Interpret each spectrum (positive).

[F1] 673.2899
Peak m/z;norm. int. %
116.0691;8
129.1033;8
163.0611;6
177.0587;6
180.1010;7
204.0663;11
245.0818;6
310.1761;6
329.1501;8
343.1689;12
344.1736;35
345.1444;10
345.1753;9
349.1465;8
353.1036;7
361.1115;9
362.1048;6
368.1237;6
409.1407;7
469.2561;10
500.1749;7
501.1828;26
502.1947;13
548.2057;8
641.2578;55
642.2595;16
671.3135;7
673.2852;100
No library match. No confident formula. Small ions: 129.1033 C6H13N2O+. Elutes at 223 s.

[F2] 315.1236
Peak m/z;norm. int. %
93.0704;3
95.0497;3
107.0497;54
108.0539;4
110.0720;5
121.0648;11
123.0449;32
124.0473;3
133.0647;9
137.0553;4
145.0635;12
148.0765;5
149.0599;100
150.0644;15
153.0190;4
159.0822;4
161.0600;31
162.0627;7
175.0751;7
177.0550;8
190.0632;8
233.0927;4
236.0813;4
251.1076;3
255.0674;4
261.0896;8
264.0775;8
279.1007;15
C18H19O5+; most likely C18H18O5 as [M+H]+. No structure assigned. Class: Furanoid lignans. Confidence 0.96. Elutes at 227 s.
Structure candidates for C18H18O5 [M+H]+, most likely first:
  0.23 4-Hydroxyenterolactone, O=C1OCC(Cc2cccc(O)c2)C1Cc1ccc(O)c(O)c1
  0.20 4'-Hydroxyenterolactone, O=C1OCC(Cc2ccc(O)c(O)c2)C1Cc1cccc(O)c1
  0.06 5-Hydroxyenterolactone, O=C1OCC(Cc2cccc(O)c2)C1Cc1cc(O)cc(O)c1
  0.05 2'-Hydroxyenterolactone, O=C1OCC(Cc2cccc(O)c2O)C1Cc1cccc(O)c1
  0.46 something else
Peak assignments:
  107.0497 C7H7O+
  121.0648 C8H9O+
  123.0449 C7H7O2+
  133.0647 C9H9O+
  149.0599 C9H9O2+
  153.0190 C7H5O4+
  161.0600 C10H9O2+
  175.0751 C11H11O2+
  177.0550 C10H9O3+
  255.0674 C15H11O4+

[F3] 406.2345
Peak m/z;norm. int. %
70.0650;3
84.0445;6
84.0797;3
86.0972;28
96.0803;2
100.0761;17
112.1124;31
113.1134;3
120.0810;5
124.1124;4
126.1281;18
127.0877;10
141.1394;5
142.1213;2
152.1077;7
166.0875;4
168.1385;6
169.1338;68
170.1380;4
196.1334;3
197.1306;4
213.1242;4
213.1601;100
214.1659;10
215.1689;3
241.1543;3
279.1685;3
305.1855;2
C21H32N3O5+; most likely C21H31N3O5 as [M+H]+. No structure assigned. This scan alone may not settle the call. Confidence 0.89. Elutes at 229 s.
Peak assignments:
  84.0445 C4H6NO+
  86.0972 C5H12N+
  100.0761 C5H10NO+
  112.1124 C7H14N+
  120.0810 C8H10N+
  124.1124 C8H14N+
  126.1281 C8H16N+
  127.0877 C6H11N2O+
  141.1394 C8H17N2+
  152.1077 C9H14NO+
  166.0875 C9H12NO2+
  168.1385 C10H18NO+
  169.1338 C9H17N2O+
  213.1601 C11H21N2O2+

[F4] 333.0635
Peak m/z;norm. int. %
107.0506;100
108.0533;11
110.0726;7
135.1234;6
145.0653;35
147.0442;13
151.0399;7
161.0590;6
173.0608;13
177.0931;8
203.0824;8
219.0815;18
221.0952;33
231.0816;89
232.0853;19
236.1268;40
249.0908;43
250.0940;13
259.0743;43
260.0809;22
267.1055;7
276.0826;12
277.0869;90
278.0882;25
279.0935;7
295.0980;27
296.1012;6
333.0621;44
The ion is C12H14N4NaO4S+. This ion alone may not settle the call. Elutes at 231 s.

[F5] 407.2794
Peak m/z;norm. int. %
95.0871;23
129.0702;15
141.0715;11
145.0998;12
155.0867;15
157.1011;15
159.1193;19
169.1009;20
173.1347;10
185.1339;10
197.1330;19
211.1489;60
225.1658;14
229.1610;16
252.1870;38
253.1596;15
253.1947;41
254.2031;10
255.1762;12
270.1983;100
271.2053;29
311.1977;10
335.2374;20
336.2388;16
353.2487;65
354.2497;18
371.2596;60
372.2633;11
C24H39O5+; most likely C24H38O5 as [M+H]+. No structure assigned. Class: Steroids and steroid derivatives. Confidence 0.73. Elutes at 234 s.
Peak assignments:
  129.0702 C10H9+
  155.0867 C12H11+
  157.1011 C12H13+
  169.1009 C13H13+
  185.1339 C14H17+
  197.1330 C15H17+
  211.1489 C16H19+
  270.1983 C19H26O+•
  335.2374 C24H31O+
  353.2487 C24H33O2+
  371.2596 C24H35O3+

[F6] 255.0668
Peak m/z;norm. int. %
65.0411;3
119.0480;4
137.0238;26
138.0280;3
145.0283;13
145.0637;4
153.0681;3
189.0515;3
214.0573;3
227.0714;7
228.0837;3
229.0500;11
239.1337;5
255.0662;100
Best ion formula, uncertain: C15H11O4+. Confidence 0.76. Elutes at 236 s.
Structure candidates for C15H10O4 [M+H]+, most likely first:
  0.08 7,3'-Dihydroxyflavone, O=c1cc(-c2cccc(O)c2)oc2cc(O)ccc12
  0.06 6,4'-Dihydroxyflavone, O=c1cc(-c2ccc(O)cc2)oc2ccc(O)cc12
  0.06 7,4'-Dihydroxyflavone, O=c1cc(-c2ccc(O)cc2)oc2cc(O)ccc12
  0.04 7-hydroxy-4-(3-hydroxyphenyl)chromen-2-one, O=c1cc(-c2cccc(O)c2)c2ccc(O)cc2o1
  0.76 something else
Peak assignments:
  137.0238 C7H5O3+
  145.0283 C9H5O2+
  227.0714 C14H11O3+
  229.0500 C13H9O4+
  255.0662 C15H11O4+ precursor

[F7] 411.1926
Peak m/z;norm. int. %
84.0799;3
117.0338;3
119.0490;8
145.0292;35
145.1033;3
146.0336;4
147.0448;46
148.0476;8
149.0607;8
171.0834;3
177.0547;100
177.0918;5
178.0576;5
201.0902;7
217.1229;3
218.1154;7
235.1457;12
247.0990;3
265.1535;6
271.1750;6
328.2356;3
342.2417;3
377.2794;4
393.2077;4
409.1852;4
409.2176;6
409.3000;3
[M+H]+ of C23H26N2O5, probably COc1cc(C=CC(=O)NCCCCNC(=O)C=Cc2ccc(O)cc2)ccc1O. Class: Cinnamic acids and derivatives. Confidence 0.71. Elutes at 242 s.
Structure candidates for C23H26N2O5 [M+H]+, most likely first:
  0.71 COc1cc(C=CC(=O)NCCCCNC(=O)C=Cc2ccc(O)cc2)ccc1O
  0.04 Coumaroyl feruloylputrescine, COc1cc(C=CC(=O)N(CCCCN)C(=O)C=Cc2ccc(O)cc2)ccc1O
  0.25 something else
Peak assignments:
  119.0490 C8H7O+ (*C=Cc1ccc(O)cc1)
  145.0292 C9H5O2+
  147.0448 C9H7O2+ coumaroyl acylium
  149.0607 C9H9O2+
  177.0547 C10H9O3+ feruloyl acylium
  177.0918 C11H13O2+
  235.1457 C13H19N2O2+ (*NCCCCNC(=O)C=Cc1ccc(O)cc1)

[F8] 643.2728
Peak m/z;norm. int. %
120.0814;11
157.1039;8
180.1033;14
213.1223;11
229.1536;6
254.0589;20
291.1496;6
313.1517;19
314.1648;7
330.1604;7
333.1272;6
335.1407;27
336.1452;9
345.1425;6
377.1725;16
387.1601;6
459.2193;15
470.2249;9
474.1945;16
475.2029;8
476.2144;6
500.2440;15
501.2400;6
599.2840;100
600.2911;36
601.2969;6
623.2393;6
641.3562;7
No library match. No confident formula. Losses from the precursor: CO2 to 599.2840. Small ions: 120.0814 C8H10N+. Elutes at 242 s.

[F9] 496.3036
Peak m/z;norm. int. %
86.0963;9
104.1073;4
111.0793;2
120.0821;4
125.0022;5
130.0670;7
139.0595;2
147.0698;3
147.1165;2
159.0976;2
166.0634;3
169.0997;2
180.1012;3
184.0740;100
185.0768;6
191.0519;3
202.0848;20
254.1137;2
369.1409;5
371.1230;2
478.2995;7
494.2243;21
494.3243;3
Probably PC 15:0, C23H46NO8P, as [M+H]+. This scan alone may not settle the call. Confidence 0.87. Elutes at 246 s.
Peak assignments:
  86.0963 C5H12N+
  184.0740 C5H15NO4P+
  202.0848 C5H17NO5P+

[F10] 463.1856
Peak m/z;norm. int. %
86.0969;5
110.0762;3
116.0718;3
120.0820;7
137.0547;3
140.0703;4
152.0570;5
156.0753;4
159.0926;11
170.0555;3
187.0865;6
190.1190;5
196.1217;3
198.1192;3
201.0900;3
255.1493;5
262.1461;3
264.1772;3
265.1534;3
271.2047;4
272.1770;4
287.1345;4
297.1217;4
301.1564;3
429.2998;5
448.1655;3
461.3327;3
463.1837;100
[M+Na]+ of C24H28N2O6, probably Diferuloyl putrescine, COc1cc(C=CC(=O)NCCCCNC(=O)C=Cc2ccc(O)c(OC)c2)ccc1O. Class: Cinnamic acids and derivatives. This ion alone may not settle the call. Confidence 0.89. Elutes at 246 s.
Peak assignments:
  86.0969 C5H12N+
  116.0718 C5H10NO2+
  120.0820 C8H10N+
  140.0703 C7H10NO2+
  159.0926 C10H11N2+
  187.0865 C11H11N2O+
  196.1217 C10H16N2O2+•
  201.0900 C11H14NaO2+
  255.1493 C16H19N2O+
  262.1461 C15H20NO3+
  265.1534 C12H22N2NaO3+
  297.1217 C15H18N2NaO3+
  463.1837 C24H28N2NaO6+ precursor

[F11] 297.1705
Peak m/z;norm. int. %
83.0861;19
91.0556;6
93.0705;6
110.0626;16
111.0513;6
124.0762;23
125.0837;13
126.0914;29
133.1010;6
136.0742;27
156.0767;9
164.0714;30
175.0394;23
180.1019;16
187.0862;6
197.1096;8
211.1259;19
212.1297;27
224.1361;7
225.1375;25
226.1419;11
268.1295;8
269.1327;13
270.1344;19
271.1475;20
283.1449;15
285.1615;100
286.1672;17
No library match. No confident formula. Small ions: 133.1010 C10H13+, 124.0762 C7H10NO+, 93.0705 C7H9+, 83.0861 C6H11+. Elutes at 247 s.

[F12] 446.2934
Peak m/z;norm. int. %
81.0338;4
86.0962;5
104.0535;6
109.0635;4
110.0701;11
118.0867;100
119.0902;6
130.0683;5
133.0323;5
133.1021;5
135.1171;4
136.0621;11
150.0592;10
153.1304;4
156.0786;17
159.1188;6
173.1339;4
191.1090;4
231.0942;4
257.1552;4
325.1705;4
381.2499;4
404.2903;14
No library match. Ranked ion formulas (unconfirmed): C23H44NO5S+ 0.08. Small ions: 118.0867 C5H12NO2+. Elutes at 254 s.

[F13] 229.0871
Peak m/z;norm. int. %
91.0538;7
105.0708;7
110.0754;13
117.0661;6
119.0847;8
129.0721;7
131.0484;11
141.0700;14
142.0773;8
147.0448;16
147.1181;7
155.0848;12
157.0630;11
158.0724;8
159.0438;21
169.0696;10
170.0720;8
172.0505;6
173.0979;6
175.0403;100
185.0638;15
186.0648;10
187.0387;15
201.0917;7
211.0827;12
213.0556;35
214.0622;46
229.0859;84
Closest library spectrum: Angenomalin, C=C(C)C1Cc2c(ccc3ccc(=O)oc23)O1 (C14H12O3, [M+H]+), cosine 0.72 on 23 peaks; too weak to name it. Ranked ion formulas (unconfirmed): C14H13O3+ 0.58. Under C14H13O3+: main product ions: 213.0556 C13H9O3+, 201.0917 C13H13O2+, 187.0387 C11H7O3+, 175.0403 C10H7O3+, 159.0438 C10H7O2+, 147.0448 C9H7O2+, 141.0700 C11H9+, 105.0708 C8H9+, 91.0538 C7H7+. Elutes at 257 s.

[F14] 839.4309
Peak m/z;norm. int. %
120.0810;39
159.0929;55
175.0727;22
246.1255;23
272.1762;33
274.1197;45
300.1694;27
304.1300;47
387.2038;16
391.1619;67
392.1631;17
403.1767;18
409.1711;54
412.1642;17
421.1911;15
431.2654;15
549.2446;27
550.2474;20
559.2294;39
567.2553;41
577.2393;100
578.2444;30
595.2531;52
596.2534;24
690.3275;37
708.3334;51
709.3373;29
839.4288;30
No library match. No confident formula. Small ions: 159.0929 C10H11N2+, 120.0810 C8H10N+. Often a marker: 159.0929 (tryptophan immonium), 120.0810 (phenylalanine immonium); isomers are possible. Elutes at 260 s.

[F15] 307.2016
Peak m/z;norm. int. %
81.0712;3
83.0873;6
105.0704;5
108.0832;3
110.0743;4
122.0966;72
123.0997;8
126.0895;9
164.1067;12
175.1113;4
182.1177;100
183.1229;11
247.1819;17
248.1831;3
Best ion formula, uncertain: C17H27N2O3+. Confidence 0.51. Elutes at 262 s.
Peak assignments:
  105.0704 C8H9+
  122.0966 C8H12N+
  164.1067 C10H14NO+
  182.1177 C10H16NO2+
  247.1819 C15H23N2O+

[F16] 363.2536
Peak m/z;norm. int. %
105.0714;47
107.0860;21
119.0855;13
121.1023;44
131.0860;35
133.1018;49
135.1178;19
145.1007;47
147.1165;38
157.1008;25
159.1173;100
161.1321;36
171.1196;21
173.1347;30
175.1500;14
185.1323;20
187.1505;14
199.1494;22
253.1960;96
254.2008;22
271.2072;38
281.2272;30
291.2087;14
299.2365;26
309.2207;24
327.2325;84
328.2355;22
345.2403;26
C22H35O4+; most likely C22H34O4 as [M+H]+. No structure assigned. Class: Steroids and steroid derivatives. Confidence 0.83. Elutes at 266 s.
Structure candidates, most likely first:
  0.12 Dinorhyocholic acid, CC(C(=O)O)C1CCC2C3C(O)C(O)C4CC(O)CCC4(C)C3CCC12C as [M+H-H2O]+
  0.09 CC1C(=O)OC2CC3C4CCC5CC(O)C(O)CC5(C)C4CCC3(C)C21 as [M+H]+
  0.08 CC(C(=O)O)C1CCC2C3CCC4CC(O)CCC4(C)C3C(=O)CC12C as [M+H]+
  0.07 Dinoravicholic acid, CC(C(=O)O)C1C(O)CC2C3C(O)CC4CC(O)CCC4(C)C3CCC21C as [M+H-H2O]+
  0.64 something else
Peak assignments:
  107.0860 C8H11+
  119.0855 C9H11+
  121.1023 C9H13+
  131.0860 C10H11+
  133.1018 C10H13+
  135.1178 C10H15+
  147.1165 C11H15+
  159.1173 C12H15+
  185.1323 C14H17+
  199.1494 C15H19+
  253.1960 C19H25+
  271.2072 C19H27O+
  281.2272 C21H29+
  327.2325 C22H31O2+

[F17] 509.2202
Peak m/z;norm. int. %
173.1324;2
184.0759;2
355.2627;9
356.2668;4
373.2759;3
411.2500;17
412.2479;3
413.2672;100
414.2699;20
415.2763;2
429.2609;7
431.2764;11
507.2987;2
C24H38NaO8S+; most likely C24H38O8S as [M+Na]+. No structure assigned. Class: Steroids and steroid derivatives. This scan alone may not settle the call. Confidence 0.88. Elutes at 270 s.
Structure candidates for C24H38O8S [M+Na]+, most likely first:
  0.10 CC(CCC(=O)O)C1CCC2C3C(O)CC4CC(OS(=O)(=O)O)CCC4(C)C3CC(=O)C12C (in silico)
  0.10 CC(CCC(=O)O)C1CCC2C3C(OS(=O)(=O)O)CC4CC(=O)CCC4(C)C3CC(O)C12C
  0.80 something else
Peak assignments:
  355.2627 C22H36NaO2+
  413.2672 C24H38NaO4+
  429.2609 C24H38NaO5+

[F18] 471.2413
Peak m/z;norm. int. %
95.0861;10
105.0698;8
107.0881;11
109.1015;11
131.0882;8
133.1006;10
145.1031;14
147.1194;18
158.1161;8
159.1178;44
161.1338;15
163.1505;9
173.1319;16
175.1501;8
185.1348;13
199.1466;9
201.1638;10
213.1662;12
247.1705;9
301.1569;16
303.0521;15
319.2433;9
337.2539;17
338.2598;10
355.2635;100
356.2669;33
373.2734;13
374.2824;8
Best ion formula, uncertain: C24H39O7S+. This scan alone may not settle the call. Elutes at 270 s.

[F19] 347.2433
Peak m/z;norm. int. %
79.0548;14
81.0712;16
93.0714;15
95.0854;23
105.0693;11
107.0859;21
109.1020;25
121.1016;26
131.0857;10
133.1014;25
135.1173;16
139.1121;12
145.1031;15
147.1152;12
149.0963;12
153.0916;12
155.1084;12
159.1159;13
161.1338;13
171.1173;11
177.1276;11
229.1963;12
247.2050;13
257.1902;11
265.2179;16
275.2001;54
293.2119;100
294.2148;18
C18H35O6+; most likely C18H34O6 as [M+H]+. No structure assigned. Class: Fatty Acyls. Confidence 0.98. Elutes at 273 s.
Structure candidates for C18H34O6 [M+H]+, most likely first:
  0.30 Phloionic acid, O=C(O)CCCCCCCC(O)C(O)CCCCCCCC(=O)O
  0.70 something else
Peak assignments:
  79.0548 C6H7+
  81.0712 C6H9+
  95.0854 C7H11+
  105.0693 C8H9+
  107.0859 C8H11+
  109.1020 C8H13+
  121.1016 C9H13+
  131.0857 C10H11+
  133.1014 C10H13+
  135.1173 C10H15+
  139.1121 C9H15O+
  149.0963 C10H13O+
  153.0916 C9H13O2+
  161.1338 C12H17+
  171.1173 C13H15+
  177.1276 C12H17O+
  229.1963 C17H25+
  257.1902 C18H25O+
  265.2179 C17H29O2+
  293.2119 C18H29O3+

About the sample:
Sample origin: Mus musculus
Mass spectrometer: maXis
Sex: female
Method: C18 reverse phase, positive ESI, Bruker maXis Impact
Material: feces
Extract: 50% methanol
Time: day 10
Treatment: Salmonella infection
Health: healthy
Data set: SEED - Mouse Fecal Samples
Tags: mouse, fecal, CMI, SEED
MassIVE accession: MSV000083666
